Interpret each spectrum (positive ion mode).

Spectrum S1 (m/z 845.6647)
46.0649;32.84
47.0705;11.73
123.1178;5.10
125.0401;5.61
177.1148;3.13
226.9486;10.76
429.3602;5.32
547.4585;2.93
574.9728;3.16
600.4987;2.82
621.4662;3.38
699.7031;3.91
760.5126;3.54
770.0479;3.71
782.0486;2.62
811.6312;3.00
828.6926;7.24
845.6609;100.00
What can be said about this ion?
Small ions: 123.1178 C9H15+, 46.0649 C2H8N+.

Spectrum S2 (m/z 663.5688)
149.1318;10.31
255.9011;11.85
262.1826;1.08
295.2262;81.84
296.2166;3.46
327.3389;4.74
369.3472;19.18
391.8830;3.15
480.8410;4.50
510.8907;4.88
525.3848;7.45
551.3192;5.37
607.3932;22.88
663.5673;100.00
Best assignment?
Small ions: 149.1318 C11H17+. Formula candidates: C40H75N2O5+ (score 0.13, explains 46%).

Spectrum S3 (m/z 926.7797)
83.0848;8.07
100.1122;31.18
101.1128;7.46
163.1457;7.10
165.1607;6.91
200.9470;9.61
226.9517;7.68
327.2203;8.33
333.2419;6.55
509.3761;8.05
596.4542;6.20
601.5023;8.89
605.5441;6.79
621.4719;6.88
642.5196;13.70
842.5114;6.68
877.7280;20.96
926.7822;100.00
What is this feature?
Small ions: 100.1122 C6H14N+, 83.0848 C6H11+.

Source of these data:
Organism or sample type: Homo sapiens
MS platform: 6545 Q-TOF LC/MS
Title: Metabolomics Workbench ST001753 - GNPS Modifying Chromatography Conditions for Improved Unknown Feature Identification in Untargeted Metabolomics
